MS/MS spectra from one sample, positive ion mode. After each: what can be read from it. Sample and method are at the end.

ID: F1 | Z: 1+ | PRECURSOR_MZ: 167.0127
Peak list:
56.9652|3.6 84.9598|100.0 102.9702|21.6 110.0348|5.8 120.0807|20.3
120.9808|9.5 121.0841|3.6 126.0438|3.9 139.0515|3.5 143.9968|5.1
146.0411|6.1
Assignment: Reads as calcium adduct ion (CaC5H7N2O2+). Estimated probability 0.86. RT 50 s.

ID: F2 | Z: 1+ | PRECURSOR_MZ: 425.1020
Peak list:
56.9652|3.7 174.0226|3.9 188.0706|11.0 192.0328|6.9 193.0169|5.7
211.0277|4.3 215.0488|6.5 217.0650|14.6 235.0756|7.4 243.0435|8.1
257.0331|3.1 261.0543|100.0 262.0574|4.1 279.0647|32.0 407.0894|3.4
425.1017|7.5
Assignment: Formula candidates: C18H21N2O8S+, score 0.38. RT 50 s.

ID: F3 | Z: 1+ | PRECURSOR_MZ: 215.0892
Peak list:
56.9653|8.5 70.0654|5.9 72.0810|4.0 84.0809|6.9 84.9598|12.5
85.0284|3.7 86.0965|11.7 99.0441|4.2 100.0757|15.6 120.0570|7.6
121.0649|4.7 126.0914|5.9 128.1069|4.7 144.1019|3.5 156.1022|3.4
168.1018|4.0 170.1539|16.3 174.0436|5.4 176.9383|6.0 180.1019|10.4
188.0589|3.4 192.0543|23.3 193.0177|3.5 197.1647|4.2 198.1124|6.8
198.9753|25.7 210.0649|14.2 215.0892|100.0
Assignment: Reads as inorganic or metal-containing ion. This scan alone may not settle the call. Estimated probability 0.78. RT 52 s.

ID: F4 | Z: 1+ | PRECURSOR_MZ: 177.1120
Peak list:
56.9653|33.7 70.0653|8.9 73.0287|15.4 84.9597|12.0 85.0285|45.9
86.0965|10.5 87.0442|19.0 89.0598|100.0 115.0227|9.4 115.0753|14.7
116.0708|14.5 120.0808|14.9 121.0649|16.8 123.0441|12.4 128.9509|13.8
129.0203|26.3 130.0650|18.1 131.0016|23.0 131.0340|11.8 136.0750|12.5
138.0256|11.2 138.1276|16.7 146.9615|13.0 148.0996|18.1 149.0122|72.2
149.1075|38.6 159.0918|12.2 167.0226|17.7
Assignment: Possibly a dimer of the ion at 89.0598. By mass alone: 149.1075 C9H13N2+, 138.1276 C9H16N+, 130.0650 C9H8N+, 120.0808 C8H10N+, 116.0708 C5H10NO2+, 115.0753 C6H11O2+, 89.0598 C4H9O2+, 87.0442 C4H7O2+, 86.0965 C5H12N+, 73.0287 C3H5O2+, 70.0653 C4H8N+. RT 52 s.

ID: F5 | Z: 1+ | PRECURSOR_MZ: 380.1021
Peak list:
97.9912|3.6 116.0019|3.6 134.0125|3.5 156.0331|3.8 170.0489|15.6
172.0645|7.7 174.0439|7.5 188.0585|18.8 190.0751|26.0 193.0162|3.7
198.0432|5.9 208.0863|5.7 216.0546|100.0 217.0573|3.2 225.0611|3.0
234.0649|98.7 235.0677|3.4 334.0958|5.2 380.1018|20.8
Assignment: Reads as calcium adduct ion (CaC16H22NO7+). Estimated probability 0.53. RT 53 s.

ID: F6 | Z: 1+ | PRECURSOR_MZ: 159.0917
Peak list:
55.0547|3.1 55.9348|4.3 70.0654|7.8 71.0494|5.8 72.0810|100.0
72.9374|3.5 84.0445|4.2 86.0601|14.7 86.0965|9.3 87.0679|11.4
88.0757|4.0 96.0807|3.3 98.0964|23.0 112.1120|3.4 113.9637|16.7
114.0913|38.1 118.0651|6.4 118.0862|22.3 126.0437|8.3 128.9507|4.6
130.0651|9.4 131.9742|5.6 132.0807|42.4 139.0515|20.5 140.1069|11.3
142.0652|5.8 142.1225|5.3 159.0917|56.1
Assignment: Best ion formula, uncertain: C10H11N2+. RT 54 s.

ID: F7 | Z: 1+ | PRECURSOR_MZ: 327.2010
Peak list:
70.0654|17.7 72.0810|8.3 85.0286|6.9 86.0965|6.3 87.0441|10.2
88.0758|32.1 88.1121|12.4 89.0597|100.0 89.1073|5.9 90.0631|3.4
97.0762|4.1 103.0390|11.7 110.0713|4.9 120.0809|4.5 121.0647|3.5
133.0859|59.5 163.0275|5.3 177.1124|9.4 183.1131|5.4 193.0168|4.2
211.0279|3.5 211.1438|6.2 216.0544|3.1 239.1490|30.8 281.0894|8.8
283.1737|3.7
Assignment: By mass alone: 103.0390 C4H7O3+, 89.1073 C4H13N2+, 89.0597 C4H9O2+, 88.1121 C5H14N+, 88.0758 C4H10NO+, 87.0441 C4H7O2+, 86.0965 C5H12N+, 85.0286 C4H5O2+, 72.0810 C4H10N+, 70.0654 C4H8N+. RT 54 s.

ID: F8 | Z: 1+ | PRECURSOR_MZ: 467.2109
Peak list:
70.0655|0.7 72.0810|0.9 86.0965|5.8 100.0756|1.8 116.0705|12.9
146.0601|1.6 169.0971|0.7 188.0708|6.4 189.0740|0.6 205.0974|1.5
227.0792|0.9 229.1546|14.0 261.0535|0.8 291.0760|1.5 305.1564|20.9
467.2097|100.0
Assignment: Formula candidates: C25H31N4O3S+, score 0.46. By mass alone: 116.0705 C5H10NO2+, 100.0756 C5H10NO+, 86.0965 C5H12N+. RT 56 s.

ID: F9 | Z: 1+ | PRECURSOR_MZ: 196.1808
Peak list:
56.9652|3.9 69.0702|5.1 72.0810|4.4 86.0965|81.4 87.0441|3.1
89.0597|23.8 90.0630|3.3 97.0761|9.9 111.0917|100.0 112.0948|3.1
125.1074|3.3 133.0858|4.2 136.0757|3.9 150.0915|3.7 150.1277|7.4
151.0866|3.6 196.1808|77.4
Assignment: Best ion formula, uncertain: C11H22N3+. Estimated probability 0.51. RT 56 s.
Ranked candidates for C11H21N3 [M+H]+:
  di(piperidin-1-yl)methanimine, N=C(N1CCCCC1)N1CCCCC1, p=0.23
  not listed, p=0.77
Peak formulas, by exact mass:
  69.0702 C5H9+
  72.0810 C4H10N+
  86.0965 C5H12N+
  97.0761 C5H9N2+
  111.0917 C6H11N2+
  150.1277 C10H16N+
  196.1808 C11H22N3+ precursor

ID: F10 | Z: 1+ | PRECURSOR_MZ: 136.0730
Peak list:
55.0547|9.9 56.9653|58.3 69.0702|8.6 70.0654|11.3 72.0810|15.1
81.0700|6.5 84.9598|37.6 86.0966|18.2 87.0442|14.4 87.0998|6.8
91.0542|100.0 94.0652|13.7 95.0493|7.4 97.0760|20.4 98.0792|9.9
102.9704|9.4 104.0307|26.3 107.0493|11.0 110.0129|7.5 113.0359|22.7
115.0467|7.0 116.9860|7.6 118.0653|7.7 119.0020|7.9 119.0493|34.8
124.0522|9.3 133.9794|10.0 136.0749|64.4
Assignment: The ion is C6H11NNaO+. This ion alone may not settle the call. RT 56 s.

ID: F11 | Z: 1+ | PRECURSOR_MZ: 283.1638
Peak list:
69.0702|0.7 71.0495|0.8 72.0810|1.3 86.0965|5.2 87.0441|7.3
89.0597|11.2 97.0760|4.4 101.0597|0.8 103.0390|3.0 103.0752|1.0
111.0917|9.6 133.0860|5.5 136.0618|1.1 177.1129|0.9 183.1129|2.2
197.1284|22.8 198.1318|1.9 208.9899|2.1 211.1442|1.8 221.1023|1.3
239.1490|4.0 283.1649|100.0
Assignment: Best ion formula, uncertain: C14H23N2O4+. This ion alone may not settle the call. Estimated probability 0.66. RT 57 s.
Peak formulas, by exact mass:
  72.0810 C4H10N+
  86.0965 C5H12N+
  87.0441 C4H7O2+
  97.0760 C5H9N2+
  103.0390 C4H7O3+
  103.0752 C5H11O2+
  111.0917 C6H11N2+
  183.1129 C9H15N2O2+
  197.1284 C10H17N2O2+
  211.1442 C11H19N2O2+
  283.1649 C14H23N2O4+ precursor

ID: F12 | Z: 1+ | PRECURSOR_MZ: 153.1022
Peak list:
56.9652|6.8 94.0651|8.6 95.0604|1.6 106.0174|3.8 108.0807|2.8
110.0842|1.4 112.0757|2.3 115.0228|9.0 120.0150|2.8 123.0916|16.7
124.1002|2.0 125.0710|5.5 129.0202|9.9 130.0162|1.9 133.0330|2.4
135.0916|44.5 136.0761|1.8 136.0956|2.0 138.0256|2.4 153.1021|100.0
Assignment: Ion C8H13N2O+, likely [M+H]+ of C8H12N2O; structure open. Estimated probability 0.87. RT 57 s.
Peak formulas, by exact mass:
  94.0651 C6H8N+
  108.0807 C7H10N+
  112.0757 C6H10NO+
  123.0916 C7H11N2+
  125.0710 C6H9N2O+
  135.0916 C8H11N2+
  136.0761 C8H10NO+
  153.1021 C8H13N2O+ precursor

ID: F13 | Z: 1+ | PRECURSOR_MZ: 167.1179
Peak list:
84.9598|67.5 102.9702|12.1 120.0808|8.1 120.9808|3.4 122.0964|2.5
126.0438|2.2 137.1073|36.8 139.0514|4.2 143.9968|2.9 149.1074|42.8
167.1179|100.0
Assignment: The ion is C9H15N2O+. Estimated probability 0.99. RT 57 s.
Peak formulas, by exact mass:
  120.0808 C8H10N+
  137.1073 C8H13N2+
  149.1074 C9H13N2+
  167.1179 C9H15N2O+ precursor

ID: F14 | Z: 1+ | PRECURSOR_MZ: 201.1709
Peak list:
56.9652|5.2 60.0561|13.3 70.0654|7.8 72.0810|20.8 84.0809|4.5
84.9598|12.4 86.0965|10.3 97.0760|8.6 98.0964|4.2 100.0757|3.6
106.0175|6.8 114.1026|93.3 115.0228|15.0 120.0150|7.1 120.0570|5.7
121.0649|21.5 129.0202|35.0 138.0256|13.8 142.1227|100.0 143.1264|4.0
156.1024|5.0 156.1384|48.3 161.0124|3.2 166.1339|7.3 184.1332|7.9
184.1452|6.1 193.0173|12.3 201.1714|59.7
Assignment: Ion C9H21N4O+, likely [M+H]+ of C9H20N4O; structure open. Likely class: Organonitrogen compounds. Estimated probability 0.89. RT 57 s.
Peak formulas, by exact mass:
  70.0654 C4H8N+
  72.0810 C4H10N+
  84.0809 C5H10N+
  86.0965 C5H12N+
  97.0760 C5H9N2+
  98.0964 C6H12N+
  114.1026 C5H12N3+
  142.1227 C8H16NO+
  166.1339 C9H16N3+
  184.1452 C9H18N3O+
  201.1714 C9H21N4O+ precursor

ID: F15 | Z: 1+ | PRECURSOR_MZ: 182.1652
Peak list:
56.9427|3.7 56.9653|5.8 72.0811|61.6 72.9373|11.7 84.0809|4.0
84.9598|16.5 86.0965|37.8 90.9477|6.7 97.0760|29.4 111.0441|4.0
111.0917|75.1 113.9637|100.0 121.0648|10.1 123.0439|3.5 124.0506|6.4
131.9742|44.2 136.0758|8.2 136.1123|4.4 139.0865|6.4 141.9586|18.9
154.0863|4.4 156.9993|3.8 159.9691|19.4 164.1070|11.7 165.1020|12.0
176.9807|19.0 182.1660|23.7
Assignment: Best ion formula, uncertain: C10H20N3+. The call may need more than this one scan. RT 58 s.

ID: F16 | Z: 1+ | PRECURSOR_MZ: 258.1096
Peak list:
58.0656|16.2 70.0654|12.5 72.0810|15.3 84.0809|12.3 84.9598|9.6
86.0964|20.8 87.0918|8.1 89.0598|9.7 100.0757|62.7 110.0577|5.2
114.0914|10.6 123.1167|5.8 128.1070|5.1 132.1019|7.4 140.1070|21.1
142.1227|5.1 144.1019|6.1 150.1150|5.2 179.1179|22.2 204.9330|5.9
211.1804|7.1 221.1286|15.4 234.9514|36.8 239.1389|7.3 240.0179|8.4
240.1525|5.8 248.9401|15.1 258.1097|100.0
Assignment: Best ion formula, uncertain: C13H17NNaO3+. Estimated probability 0.61. RT 58 s.
Ranked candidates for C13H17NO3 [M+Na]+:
  romifenone, O=C(CCN1CCOCC1)c1ccccc1O, p=0.47
  not listed, p=0.53
Peak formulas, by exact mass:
  58.0656 C3H8N+
  70.0654 C4H8N+
  72.0810 C4H10N+
  84.0809 C5H10N+
  86.0964 C5H12N+
  100.0757 C5H10NO+
  110.0577 C4H9NNaO+
  114.0914 C6H12NO+
  123.1167 C9H15+
  128.1070 C7H14NO+
  132.1019 C6H14NO2+
  140.1070 C8H14NO+
  144.1019 C7H14NO2+
  258.1097 C13H17NNaO3+ precursor

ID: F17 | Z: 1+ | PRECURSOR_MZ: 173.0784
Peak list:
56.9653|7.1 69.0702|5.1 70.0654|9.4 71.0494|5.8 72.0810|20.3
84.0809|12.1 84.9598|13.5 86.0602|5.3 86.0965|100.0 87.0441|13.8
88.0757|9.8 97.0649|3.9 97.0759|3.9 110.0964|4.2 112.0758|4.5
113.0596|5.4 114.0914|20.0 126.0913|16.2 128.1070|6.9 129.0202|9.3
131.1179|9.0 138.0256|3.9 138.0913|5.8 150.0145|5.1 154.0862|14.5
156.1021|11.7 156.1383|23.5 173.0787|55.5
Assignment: By mass alone: 70.0654 C4H8N+. RT 59 s.

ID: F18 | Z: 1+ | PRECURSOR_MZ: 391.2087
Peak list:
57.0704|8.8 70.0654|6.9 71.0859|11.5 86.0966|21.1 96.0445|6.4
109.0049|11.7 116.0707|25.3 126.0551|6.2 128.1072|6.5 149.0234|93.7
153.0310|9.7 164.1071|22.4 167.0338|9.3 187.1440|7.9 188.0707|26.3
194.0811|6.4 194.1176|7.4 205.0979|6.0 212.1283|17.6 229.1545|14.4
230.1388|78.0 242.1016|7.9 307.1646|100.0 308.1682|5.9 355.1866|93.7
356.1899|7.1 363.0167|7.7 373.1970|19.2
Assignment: Ion C17H31N2O8+, likely [M+H]+ of C17H30N2O8; structure open. This scan alone may not settle the call. Estimated probability 0.79. RT 59 s.
Ranked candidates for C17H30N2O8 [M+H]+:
  CC(C)CC(NCC(=O)C(O)C(O)C(O)CO)C(=O)N1CCCC1C(=O)O (in silico), p=0.11
  not listed, p=0.89
Peak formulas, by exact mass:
  57.0704 C4H9+
  70.0654 C4H8N+
  71.0859 C5H11+
  86.0966 C5H12N+
  96.0445 C5H6NO+
  116.0707 C5H10NO2+
  126.0551 C6H8NO2+
  128.1072 C7H14NO+
  149.0234 C8H5O3+
  164.1071 C10H14NO+
  167.0338 C8H7O4+
  187.1440 C9H19N2O2+
  188.0707 C11H10NO2+
  194.0811 C10H12NO3+
  194.1176 C11H16NO2+
  205.0979 C11H13N2O2+
  212.1283 C11H18NO3+
  229.1545 C11H21N2O3+
  230.1388 C11H20NO4+
  242.1016 C11H16NO5+
  307.1646 C16H23N2O4+
  355.1866 C17H27N2O6+
  373.1970 C17H29N2O7+

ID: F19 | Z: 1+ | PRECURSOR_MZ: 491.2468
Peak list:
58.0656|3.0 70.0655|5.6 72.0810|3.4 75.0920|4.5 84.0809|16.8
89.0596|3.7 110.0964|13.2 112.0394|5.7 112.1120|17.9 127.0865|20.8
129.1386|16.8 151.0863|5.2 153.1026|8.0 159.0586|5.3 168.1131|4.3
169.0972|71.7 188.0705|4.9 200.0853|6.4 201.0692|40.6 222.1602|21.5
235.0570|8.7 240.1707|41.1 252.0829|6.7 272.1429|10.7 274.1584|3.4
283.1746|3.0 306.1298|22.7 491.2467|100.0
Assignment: Formula candidates: C28H35N4O2S+, score 0.08. By mass alone: 169.0972 C8H13N2O2+, 168.1131 C8H14N3O+, 153.1026 C8H13N2O+, 129.1386 C7H17N2+, 127.0865 C6H11N2O+, 112.1120 C7H14N+, 112.0394 C5H6NO2+, 110.0964 C7H12N+, 89.0596 C4H9O2+, 84.0809 C5H10N+, 75.0920 C3H11N2+, 70.0655 C4H8N+. RT 59 s.

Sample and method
Organism: Homo sapiens
MS platform: Q Exactive
Study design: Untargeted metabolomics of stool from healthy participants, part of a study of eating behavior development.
Method: C18 RP-UHPLC, Q Exactive, positive mode
Material: stool
Clinical group: healthy
Extract: ethanol-water (9:1)
Title: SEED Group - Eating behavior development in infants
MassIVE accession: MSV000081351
